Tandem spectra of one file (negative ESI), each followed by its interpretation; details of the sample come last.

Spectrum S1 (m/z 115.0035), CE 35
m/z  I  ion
71.0135  100  C3H3O2-
97.9308  19
115.0033  15  precursor
-> [M-H]- of C4H4O4; best candidate, uncertain: Fumaric acid, O=C(O)C=CC(=O)O. Eluted at 1.9 min.
Possible structures for C4H4O4 [M-H]- (probability): 67% Fumaric acid, O=C(O)C=CC(=O)O; 33% other

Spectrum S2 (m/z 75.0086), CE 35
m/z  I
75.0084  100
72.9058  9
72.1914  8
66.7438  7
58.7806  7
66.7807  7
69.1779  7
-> Composition C2H3O3-; not identified further. A better scan would help confirm this. Eluted at 2.0 min.

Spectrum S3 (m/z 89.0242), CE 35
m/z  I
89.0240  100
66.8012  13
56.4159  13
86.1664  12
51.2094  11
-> Composition C3H5O3-; not identified further. A better scan would help confirm this. Eluted at 2.0 min.

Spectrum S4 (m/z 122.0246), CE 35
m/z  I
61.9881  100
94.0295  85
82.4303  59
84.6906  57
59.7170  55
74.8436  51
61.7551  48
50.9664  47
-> Best ion formula, uncertain: C6H4NO2-. A better scan would help confirm this. Some main peaks are unassigned, so the spectrum may be mixed. Eluted at 2.0 min.

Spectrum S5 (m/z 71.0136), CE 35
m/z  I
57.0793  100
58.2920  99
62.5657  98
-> Composition C3H3O2-; not identified further. Possibly formed in the source. Some main peaks are unassigned, so the spectrum may be mixed. Eluted at 2.0 min.

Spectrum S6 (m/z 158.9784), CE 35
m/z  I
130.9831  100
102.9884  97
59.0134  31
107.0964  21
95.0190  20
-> Likely magnesium adduct ion: MgC3H3O6-. A better scan would help confirm this. Eluted at 2.0 min.

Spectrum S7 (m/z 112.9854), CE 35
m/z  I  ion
68.9955  100  CF3-
111.2296  3
105.3701  3
69.0999  3
88.4102  2
84.9903  2
98.1947  2
-> [M-H]- of C2HF3O2; best candidate, uncertain: Trifluoroacetic acid, O=C(O)C(F)(F)F. Likely class: Carboxylic acids and derivatives. Eluted at 2.0 min.
Possible structures for C2HF3O2 [M-H]- (probability): 51% Trifluoroacetic acid, O=C(O)C(F)(F)F; 49% other

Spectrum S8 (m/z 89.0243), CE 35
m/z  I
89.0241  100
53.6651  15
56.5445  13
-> Composition C3H5O3-; not identified further. A better scan would help confirm this. Eluted at 2.0 min.

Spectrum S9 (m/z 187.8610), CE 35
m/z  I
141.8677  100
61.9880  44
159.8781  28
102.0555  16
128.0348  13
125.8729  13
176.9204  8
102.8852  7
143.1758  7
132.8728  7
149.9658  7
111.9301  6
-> Reads as inorganic or metal-containing ion. Eluted at 2.0 min.

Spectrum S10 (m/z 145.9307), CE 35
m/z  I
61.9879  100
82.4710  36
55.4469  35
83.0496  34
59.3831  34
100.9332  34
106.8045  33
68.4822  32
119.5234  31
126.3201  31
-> Reads as inorganic or metal-containing ion. A better scan would help confirm this. Eluted at 2.1 min.

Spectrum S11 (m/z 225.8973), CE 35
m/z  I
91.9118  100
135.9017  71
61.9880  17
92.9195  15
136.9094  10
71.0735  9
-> Reads as inorganic or metal-containing ion. Eluted at 2.1 min.

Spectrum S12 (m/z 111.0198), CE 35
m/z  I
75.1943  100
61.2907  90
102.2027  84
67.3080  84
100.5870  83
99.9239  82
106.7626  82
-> Best ion formula, uncertain: C4H3N2O2-. Possibly formed in the source. Some main peaks are unassigned, so the spectrum may be mixed. Eluted at 2.1 min.

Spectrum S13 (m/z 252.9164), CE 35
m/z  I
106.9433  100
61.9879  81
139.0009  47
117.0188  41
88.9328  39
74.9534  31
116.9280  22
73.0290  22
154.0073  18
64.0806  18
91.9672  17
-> Reads as inorganic or metal-containing ion. A better scan would help confirm this. Eluted at 2.1 min.

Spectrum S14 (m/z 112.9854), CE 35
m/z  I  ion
68.9954  100  CF3-
84.9903  4
60.1921  3
110.7974  3
102.6460  3
56.6253  2
56.3739  2
63.7856  2
75.2989  2
61.3299  2
82.5445  2
-> [M-H]- of C2HF3O2, probably Trifluoroacetic acid, O=C(O)C(F)(F)F. Likely class: Carboxylic acids and derivatives. Eluted at 2.1 min.
Possible structures for C2HF3O2 [M-H]- (probability): 81% Trifluoroacetic acid, O=C(O)C(F)(F)F; 19% other

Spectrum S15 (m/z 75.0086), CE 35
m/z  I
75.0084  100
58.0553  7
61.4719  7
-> Composition C2H3O3-; not identified further. A better scan would help confirm this. Eluted at 2.1 min.

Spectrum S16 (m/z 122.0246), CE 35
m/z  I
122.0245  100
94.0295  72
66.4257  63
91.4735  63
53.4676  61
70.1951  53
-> Composition C6H4NO2-; not identified further. A better scan would help confirm this. Some main peaks are unassigned, so the spectrum may be mixed. Eluted at 2.1 min.

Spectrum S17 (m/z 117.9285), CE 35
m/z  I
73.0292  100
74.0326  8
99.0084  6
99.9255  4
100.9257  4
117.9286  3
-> Reads as inorganic or metal-containing ion. A better scan would help confirm this. The spectrum may be mixed. Eluted at 2.1 min.

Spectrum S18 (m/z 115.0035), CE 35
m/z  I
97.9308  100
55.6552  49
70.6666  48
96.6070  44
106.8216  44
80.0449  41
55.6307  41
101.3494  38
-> Composition C4H3O4-; not identified further. A better scan would help confirm this. Some main peaks are unassigned, so the spectrum may be mixed. The spectrum may be mixed. Eluted at 2.1 min.

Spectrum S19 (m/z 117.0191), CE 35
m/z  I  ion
73.0292  100  C3H5O2-
117.0190  13  precursor
99.9255  9
99.0084  7  C4H3O3-
-> [M-H]- of C4H6O4, probably Succinic acid, O=C(O)CCC(=O)O. Eluted at 2.2 min.
Possible structures for C4H6O4 [M-H]- (probability): 74% Succinic acid, O=C(O)CCC(=O)O; 26% other

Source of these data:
Organism: Vibrio cholerae
Mass spectrometer: Thermo Fusion Orbitrap
Strain: N16961 background
Method: rp neg
Material: bacterial cells
Run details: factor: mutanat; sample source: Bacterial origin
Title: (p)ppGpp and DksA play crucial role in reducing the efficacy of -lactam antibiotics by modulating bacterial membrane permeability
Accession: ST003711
